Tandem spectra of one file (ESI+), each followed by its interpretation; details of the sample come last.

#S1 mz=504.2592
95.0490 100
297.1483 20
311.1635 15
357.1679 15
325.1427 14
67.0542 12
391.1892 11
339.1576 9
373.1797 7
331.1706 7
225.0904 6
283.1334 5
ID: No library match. No formula scored well. RT 10.3 min.

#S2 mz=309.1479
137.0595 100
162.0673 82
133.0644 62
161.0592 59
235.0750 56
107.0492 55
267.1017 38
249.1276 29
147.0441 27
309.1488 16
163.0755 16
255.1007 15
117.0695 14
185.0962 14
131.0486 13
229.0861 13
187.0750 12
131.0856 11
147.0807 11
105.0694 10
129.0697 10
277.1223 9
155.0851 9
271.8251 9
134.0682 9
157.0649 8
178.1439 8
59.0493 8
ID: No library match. No formula scored well. Small ions: 59.0493 C3H7O+. RT 10.4 min.

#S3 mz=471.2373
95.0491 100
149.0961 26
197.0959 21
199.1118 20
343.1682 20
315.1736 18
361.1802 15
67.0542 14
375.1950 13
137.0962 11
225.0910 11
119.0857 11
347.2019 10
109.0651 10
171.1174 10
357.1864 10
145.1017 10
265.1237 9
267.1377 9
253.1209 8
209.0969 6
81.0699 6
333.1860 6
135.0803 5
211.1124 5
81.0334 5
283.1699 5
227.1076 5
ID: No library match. No formula scored well. RT 10.4 min.

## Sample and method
Listed for the study as a whole: Bacteria, Fungi
Acquired on: Q Exactive Plus
Method: reverse phase LC-MS/MS, Q Exactive Plus
Material: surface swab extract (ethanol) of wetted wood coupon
Extract: ethanol swab extract
Project: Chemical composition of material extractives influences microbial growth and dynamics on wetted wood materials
Keywords: metabolomics, built environment, wood
